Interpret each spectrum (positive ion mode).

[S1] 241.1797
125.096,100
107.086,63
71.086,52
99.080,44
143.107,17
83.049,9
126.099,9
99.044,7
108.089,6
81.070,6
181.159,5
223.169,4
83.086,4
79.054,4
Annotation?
Ion C14H25O3+, likely [M+H]+ of C14H24O3; structure open. Confidence 0.81. Retention 193 s.
Assigned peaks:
- 71.086 = C5H11+
- 81.070 = C6H9+
- 83.049 = C5H7O+
- 83.086 = C6H11+
- 99.044 = C5H7O2+
- 99.080 = C6H11O+
- 107.086 = C8H11+
- 143.107 = C8H15O2+ loss of C6H10O
- 181.159 = C12H21O+ loss of C2H4O2
- 223.169 = C14H23O2+ loss of H2O

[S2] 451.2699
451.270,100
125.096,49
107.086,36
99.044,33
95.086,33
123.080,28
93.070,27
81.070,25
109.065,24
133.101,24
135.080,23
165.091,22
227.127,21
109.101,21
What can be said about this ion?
By mass alone: 109.101 C8H13+, 107.086 C8H11+, 95.086 C7H11+, 93.070 C7H9+, 81.070 C6H9+. Ranked ion formulas (unconfirmed): C25H39O7+ 0.29. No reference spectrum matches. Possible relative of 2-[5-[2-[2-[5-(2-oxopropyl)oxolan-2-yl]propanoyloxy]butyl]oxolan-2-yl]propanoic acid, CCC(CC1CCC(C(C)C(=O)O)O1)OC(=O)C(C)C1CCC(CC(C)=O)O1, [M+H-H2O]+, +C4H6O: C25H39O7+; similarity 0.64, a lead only. Retention 194 s.

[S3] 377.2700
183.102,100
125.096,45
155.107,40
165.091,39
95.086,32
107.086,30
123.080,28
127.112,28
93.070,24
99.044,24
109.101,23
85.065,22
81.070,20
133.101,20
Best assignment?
By mass alone: 109.101 C8H13+, 107.086 C8H11+, 95.086 C7H11+, 93.070 C7H9+, 81.070 C6H9+. Ranked ion formulas (unconfirmed): C23H37O4+ 0.43. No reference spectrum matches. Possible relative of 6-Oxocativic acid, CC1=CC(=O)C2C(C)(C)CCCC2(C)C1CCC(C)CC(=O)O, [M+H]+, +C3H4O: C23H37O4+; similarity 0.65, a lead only. Retention 195 s.

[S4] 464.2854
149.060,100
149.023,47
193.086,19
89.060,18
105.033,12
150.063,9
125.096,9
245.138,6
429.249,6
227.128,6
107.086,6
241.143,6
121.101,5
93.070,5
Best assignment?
Tentative composition C22H42NO9+. Retention 193 s.
Assigned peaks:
- 89.060 = C4H9O2+
- 93.070 = C7H9+
- 105.033 = C7H5O+
- 107.086 = C8H11+
- 149.023 = C8H5O3+
- 149.060 = C9H9O2+
- 193.086 = C11H13O3+
- 227.128 = C12H19O4+
- 241.143 = C13H21O4+
- 245.138 = C12H21O5+
- 429.249 = C22H37O8+ loss of H2O + NH3

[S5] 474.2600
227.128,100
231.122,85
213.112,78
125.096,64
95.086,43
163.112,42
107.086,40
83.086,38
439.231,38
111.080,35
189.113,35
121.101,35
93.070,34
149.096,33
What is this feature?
Tentative composition C21H42NNaO7P+. The call may need more than this one scan. Confidence 0.65. Retention 187 s.
Assigned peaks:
- 83.086 = C6H11+
- 93.070 = C7H9+
- 95.086 = C7H11+
- 107.086 = C8H11+
- 111.080 = C7H11O+
- 163.112 = C11H15O+
- 189.113 = C9H17O4+
- 213.112 = C11H17O4+
- 227.128 = C12H19O4+

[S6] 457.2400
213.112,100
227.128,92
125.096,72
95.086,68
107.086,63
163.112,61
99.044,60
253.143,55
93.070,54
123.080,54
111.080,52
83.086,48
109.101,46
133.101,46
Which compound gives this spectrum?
Tentative composition C21H38NaO9+. Another ion of the same compound would help confirm this. Confidence 0.77. Retention 190 s.
Assigned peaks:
- 83.086 = C6H11+
- 93.070 = C7H9+
- 95.086 = C7H11+
- 99.044 = C5H7O2+
- 107.086 = C8H11+
- 109.101 = C8H13+
- 111.080 = C7H11O+
- 163.112 = C11H15O+
- 213.112 = C11H17O4+
- 227.128 = C12H19O4+

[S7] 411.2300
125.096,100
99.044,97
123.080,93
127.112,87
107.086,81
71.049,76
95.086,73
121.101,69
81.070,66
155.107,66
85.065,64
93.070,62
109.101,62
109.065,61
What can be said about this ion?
Tentative composition C21H35N2O4S+. Another ion of the same compound would help confirm this. Confidence 0.71. Retention 192 s.
Assigned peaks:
- 71.049 = C4H7O+
- 81.070 = C6H9+
- 85.065 = C5H9O+
- 93.070 = C7H9+
- 95.086 = C7H11+
- 99.044 = C5H7O2+
- 107.086 = C8H11+
- 109.065 = C7H9O+
- 109.101 = C8H13+
- 127.112 = C8H15O+
- 155.107 = C9H15O2+

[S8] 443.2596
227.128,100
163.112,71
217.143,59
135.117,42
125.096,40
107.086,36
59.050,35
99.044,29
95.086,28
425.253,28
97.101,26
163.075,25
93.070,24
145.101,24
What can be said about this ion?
Tentative composition C23H39O8+. Confidence 0.56. Retention 193 s.
Assigned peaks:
- 59.050 = C3H7O+
- 93.070 = C7H9+
- 95.086 = C7H11+
- 97.101 = C7H13+
- 99.044 = C5H7O2+
- 107.086 = C8H11+
- 135.117 = C10H15+
- 145.101 = C11H13+
- 163.075 = C10H11O2+
- 163.112 = C11H15O+
- 217.143 = C11H21O4+
- 227.128 = C12H19O4+
- 425.253 = C23H37O7+ loss of H2O

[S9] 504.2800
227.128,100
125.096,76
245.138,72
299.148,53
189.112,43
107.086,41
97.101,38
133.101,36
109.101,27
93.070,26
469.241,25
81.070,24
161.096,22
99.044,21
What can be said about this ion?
Losses from the precursor: H2O + NH3 to 469.241. By mass alone: 109.101 C8H13+, 107.086 C8H11+, 97.101 C7H13+, 93.070 C7H9+, 81.070 C6H9+. Ranked ion formulas (unconfirmed): C24H42NO10+ 0.25. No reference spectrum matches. Retention 188 s.

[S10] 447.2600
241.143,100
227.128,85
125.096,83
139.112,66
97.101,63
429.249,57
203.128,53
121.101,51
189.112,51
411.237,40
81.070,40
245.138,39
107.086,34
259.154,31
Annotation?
Tentative composition C22H39O9+. Retention 192 s.
Assigned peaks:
- 81.070 = C6H9+
- 97.101 = C7H13+
- 107.086 = C8H11+
- 139.112 = C9H15O+
- 189.112 = C9H17O4+
- 203.128 = C10H19O4+
- 227.128 = C12H19O4+
- 241.143 = C13H21O4+
- 245.138 = C12H21O5+
- 259.154 = C13H23O5+
- 411.237 = C22H35O7+ loss of 2 H2O
- 429.249 = C22H37O8+ loss of H2O

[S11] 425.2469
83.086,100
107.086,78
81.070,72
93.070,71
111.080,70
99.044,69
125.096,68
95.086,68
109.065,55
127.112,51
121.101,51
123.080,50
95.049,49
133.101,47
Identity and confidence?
Tentative composition C21H38NaO7+. This scan alone may not settle the call. Confidence 0.67. Retention 196 s.
Assigned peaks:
- 81.070 = C6H9+
- 83.086 = C6H11+
- 93.070 = C7H9+
- 95.049 = C6H7O+
- 95.086 = C7H11+
- 99.044 = C5H7O2+
- 107.086 = C8H11+
- 109.065 = C7H9O+
- 111.080 = C7H11O+
- 127.112 = C8H15O+

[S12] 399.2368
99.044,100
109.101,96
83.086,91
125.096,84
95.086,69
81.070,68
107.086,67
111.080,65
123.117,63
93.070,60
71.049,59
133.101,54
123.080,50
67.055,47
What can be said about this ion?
Tentative composition C21H35O7+. Confidence 0.74. Retention 190 s.
Assigned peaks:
- 67.055 = C5H7+
- 71.049 = C4H7O+
- 81.070 = C6H9+
- 83.086 = C6H11+
- 93.070 = C7H9+
- 95.086 = C7H11+
- 99.044 = C5H7O2+
- 107.086 = C8H11+
- 109.101 = C8H13+
- 111.080 = C7H11O+
- 123.117 = C9H15+

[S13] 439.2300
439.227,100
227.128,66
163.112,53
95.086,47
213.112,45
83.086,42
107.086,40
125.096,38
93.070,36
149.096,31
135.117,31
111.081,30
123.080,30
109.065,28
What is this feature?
Ion C21H36NaO8+, likely [M+Na]+ of C21H36O8; structure open. This scan alone may not settle the call. Confidence 0.88. Retention 190 s.
Assigned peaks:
- 83.086 = C6H11+
- 93.070 = C7H9+
- 95.086 = C7H11+
- 107.086 = C8H11+
- 109.065 = C7H9O+
- 111.081 = C7H11O+
- 135.117 = C10H15+
- 163.112 = C11H15O+
- 213.112 = C11H17O4+
- 227.128 = C12H19O4+
- 439.227 = C21H36NaO8+ precursor

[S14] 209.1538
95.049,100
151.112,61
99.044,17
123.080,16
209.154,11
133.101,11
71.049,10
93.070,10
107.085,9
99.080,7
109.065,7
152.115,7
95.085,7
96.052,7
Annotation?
Ion C13H21O2+, likely [M+H]+ of C13H20O2; structure open. Confidence 0.80. Retention 192 s.
Assigned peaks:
- 71.049 = C4H7O+
- 93.070 = C7H9+
- 95.049 = C6H7O+
- 95.085 = C7H11+
- 99.044 = C5H7O2+
- 99.080 = C6H11O+
- 107.085 = C8H11+
- 109.065 = C7H9O+
- 151.112 = C10H15O+ loss of C3H6O
- 209.154 = C13H21O2+ precursor

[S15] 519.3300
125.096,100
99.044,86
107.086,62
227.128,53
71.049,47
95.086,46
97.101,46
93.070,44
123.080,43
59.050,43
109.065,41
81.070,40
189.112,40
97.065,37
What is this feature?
Ion C30H47O7+, likely [M+H]+ of C30H46O7; structure open. Confidence 0.73. Retention 195 s.
Candidates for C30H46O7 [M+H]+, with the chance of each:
- Cucurbitacin F, CC(C)(O)C=CC(=O)C(C)(O)C1C(O)CC2(C)C3CC=C4C(CC(O)C(O)C4(C)C)C3(C)C(=O)CC12C (15%)
- other (85%)
Assigned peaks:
- 59.050 = C3H7O+
- 71.049 = C4H7O+
- 81.070 = C6H9+
- 93.070 = C7H9+
- 95.086 = C7H11+
- 97.065 = C6H9O+
- 97.101 = C7H13+
- 99.044 = C5H7O2+
- 107.086 = C8H11+
- 109.065 = C7H9O+
- 189.112 = C9H17O4+
- 227.128 = C12H19O4+

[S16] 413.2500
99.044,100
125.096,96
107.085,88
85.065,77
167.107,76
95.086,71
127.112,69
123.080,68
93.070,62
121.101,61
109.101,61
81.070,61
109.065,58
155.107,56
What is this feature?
Tentative composition C22H37O7+. The call may need more than this one scan. Confidence 0.64. Retention 188 s.
Assigned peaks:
- 81.070 = C6H9+
- 85.065 = C5H9O+
- 93.070 = C7H9+
- 95.086 = C7H11+
- 99.044 = C5H7O2+
- 107.085 = C8H11+
- 109.065 = C7H9O+
- 109.101 = C8H13+
- 127.112 = C8H15O+
- 155.107 = C9H15O2+
- 167.107 = C10H15O2+

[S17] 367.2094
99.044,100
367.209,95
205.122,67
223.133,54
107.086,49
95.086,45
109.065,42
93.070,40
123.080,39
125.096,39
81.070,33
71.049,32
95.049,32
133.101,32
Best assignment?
Ion C18H32NaO6+, likely [M+Na]+ of C18H32O6; structure open. Another ion of the same compound would help confirm this. Confidence 0.89. Retention 188 s.
Assigned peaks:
- 71.049 = C4H7O+
- 81.070 = C6H9+
- 93.070 = C7H9+
- 95.049 = C6H7O+
- 95.086 = C7H11+
- 99.044 = C5H7O2+
- 107.086 = C8H11+
- 109.065 = C7H9O+
- 223.133 = C13H19O3+
- 367.209 = C18H32NaO6+ precursor

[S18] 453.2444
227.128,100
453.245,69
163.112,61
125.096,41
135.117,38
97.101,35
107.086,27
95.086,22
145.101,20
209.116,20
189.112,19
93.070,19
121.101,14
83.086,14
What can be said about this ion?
Tentative composition C24H37O8+. Another ion of the same compound would help confirm this. Confidence 0.74. Retention 195 s.
Assigned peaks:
- 83.086 = C6H11+
- 93.070 = C7H9+
- 95.086 = C7H11+
- 97.101 = C7H13+
- 107.086 = C8H11+
- 135.117 = C10H15+
- 145.101 = C11H13+
- 163.112 = C11H15O+
- 189.112 = C9H17O4+
- 209.116 = C12H17O3+
- 227.128 = C12H19O4+
- 453.245 = C24H37O8+ precursor

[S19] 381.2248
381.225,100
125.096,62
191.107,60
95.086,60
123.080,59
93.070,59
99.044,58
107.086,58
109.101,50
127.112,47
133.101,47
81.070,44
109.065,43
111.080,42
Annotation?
Tentative composition C21H33O6+. Confidence 0.64. Retention 191 s.
Assigned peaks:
- 81.070 = C6H9+
- 93.070 = C7H9+
- 95.086 = C7H11+
- 99.044 = C5H7O2+
- 107.086 = C8H11+
- 109.065 = C7H9O+
- 109.101 = C8H13+
- 111.080 = C7H11O+
- 127.112 = C8H15O+
- 191.107 = C12H15O2+
- 381.225 = C21H33O6+ precursor

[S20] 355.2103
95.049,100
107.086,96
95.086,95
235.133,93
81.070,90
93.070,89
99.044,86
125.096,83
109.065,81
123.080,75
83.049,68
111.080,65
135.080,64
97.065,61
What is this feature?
Ion C19H31O6+, likely [M+H]+ of C19H30O6; structure open. Confidence 0.84. Retention 188 s.
Assigned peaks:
- 81.070 = C6H9+
- 83.049 = C5H7O+
- 93.070 = C7H9+
- 95.049 = C6H7O+
- 95.086 = C7H11+
- 97.065 = C6H9O+
- 99.044 = C5H7O2+
- 107.086 = C8H11+
- 109.065 = C7H9O+
- 111.080 = C7H11O+
- 235.133 = C14H19O3+

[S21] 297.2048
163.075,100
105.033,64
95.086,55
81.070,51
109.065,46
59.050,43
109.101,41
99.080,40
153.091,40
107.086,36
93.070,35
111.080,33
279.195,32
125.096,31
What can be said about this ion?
Ion formula C17H29O4+; adduct and structure open. This scan alone may not settle the call. Confidence 0.98. Retention 193 s.
Assigned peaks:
- 59.050 = C3H7O+
- 81.070 = C6H9+
- 93.070 = C7H9+
- 95.086 = C7H11+
- 99.080 = C6H11O+
- 105.033 = C7H5O+
- 107.086 = C8H11+
- 109.065 = C7H9O+
- 109.101 = C8H13+
- 111.080 = C7H11O+
- 163.075 = C10H11O2+
- 279.195 = C17H27O3+ loss of H2O

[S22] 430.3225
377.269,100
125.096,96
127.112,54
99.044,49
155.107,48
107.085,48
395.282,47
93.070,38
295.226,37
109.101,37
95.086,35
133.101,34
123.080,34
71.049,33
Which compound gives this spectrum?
By mass alone: 109.101 C8H13+, 107.085 C8H11+, 95.086 C7H11+, 93.070 C7H9+. Formula: undetermined. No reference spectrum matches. Retention 193 s.

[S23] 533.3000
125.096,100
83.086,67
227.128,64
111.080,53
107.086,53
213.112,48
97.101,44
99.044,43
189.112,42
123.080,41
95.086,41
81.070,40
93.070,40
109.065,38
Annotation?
By mass alone: 107.086 C8H11+, 97.101 C7H13+, 95.086 C7H11+, 93.070 C7H9+, 83.086 C6H11+, 81.070 C6H9+. Formula: undetermined. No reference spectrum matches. Retention 191 s.

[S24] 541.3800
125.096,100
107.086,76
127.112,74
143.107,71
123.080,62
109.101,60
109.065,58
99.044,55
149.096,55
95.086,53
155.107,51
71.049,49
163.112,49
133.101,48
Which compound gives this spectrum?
By mass alone: 109.101 C8H13+, 107.086 C8H11+, 95.086 C7H11+. Formula: undetermined. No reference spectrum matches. Retention 191 s.

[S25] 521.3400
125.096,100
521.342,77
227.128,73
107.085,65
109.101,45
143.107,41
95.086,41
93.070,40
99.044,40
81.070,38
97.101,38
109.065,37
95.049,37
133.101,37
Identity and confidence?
By mass alone: 109.101 C8H13+, 107.085 C8H11+, 97.101 C7H13+, 95.086 C7H11+, 93.070 C7H9+, 81.070 C6H9+. Ranked ion formulas (unconfirmed): C29H49N2O4S+ 0.18. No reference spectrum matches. Retention 190 s.

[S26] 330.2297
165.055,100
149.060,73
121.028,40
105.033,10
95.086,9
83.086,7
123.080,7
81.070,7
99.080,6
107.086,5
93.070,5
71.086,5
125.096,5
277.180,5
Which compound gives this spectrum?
Tentative composition C17H32NO5+. Another ion of the same compound would help confirm this. Confidence 0.57. Retention 195 s.
Assigned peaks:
- 71.086 = C5H11+
- 81.070 = C6H9+
- 83.086 = C6H11+
- 93.070 = C7H9+
- 95.086 = C7H11+
- 99.080 = C6H11O+
- 105.033 = C7H5O+
- 107.086 = C8H11+
- 121.028 = C7H5O2+
- 149.060 = C9H9O2+
- 165.055 = C9H9O3+
- 277.180 = C17H25O3+ loss of 2 H2O + NH3

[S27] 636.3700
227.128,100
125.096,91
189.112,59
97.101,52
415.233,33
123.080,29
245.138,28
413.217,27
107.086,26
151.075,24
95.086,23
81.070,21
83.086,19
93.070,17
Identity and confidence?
By mass alone: 107.086 C8H11+, 97.101 C7H13+, 95.086 C7H11+, 93.070 C7H9+, 83.086 C6H11+, 81.070 C6H9+. Ranked ion formulas (unconfirmed): C32H55NNaO10+ 0.09. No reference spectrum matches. Retention 194 s.

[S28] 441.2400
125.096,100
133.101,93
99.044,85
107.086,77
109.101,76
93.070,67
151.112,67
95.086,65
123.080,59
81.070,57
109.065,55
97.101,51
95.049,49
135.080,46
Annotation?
Tentative composition C25H38KO4+. This scan alone may not settle the call. Confidence 0.73. Retention 195 s.
Assigned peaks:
- 81.070 = C6H9+
- 93.070 = C7H9+
- 95.049 = C6H7O+
- 95.086 = C7H11+
- 97.101 = C7H13+
- 99.044 = C5H7O2+
- 107.086 = C8H11+
- 109.065 = C7H9O+
- 109.101 = C8H13+
- 151.112 = C10H15O+

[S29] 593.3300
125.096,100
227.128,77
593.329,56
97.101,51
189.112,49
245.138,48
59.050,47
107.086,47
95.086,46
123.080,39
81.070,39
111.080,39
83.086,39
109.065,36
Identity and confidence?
Ion C30H50NaO10+, likely [M+Na]+ of C30H50O10; structure open. Another ion of the same compound would help confirm this. Confidence 0.74. Retention 189 s.
Assigned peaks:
- 59.050 = C3H7O+
- 81.070 = C6H9+
- 83.086 = C6H11+
- 95.086 = C7H11+
- 97.101 = C7H13+
- 107.086 = C8H11+
- 109.065 = C7H9O+
- 111.080 = C7H11O+
- 189.112 = C9H17O4+
- 227.128 = C12H19O4+
- 593.329 = C30H50NaO10+ precursor

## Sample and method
Organism or sample type: Homo sapiens
Mass spectrometer: Q Exactive
Extract: ethanol-water (9:1)
Material: oral cavity swab
Method: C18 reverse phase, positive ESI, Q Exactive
Time: day 3
Tags: SEED, untargeted metabolomics, fecal
MassIVE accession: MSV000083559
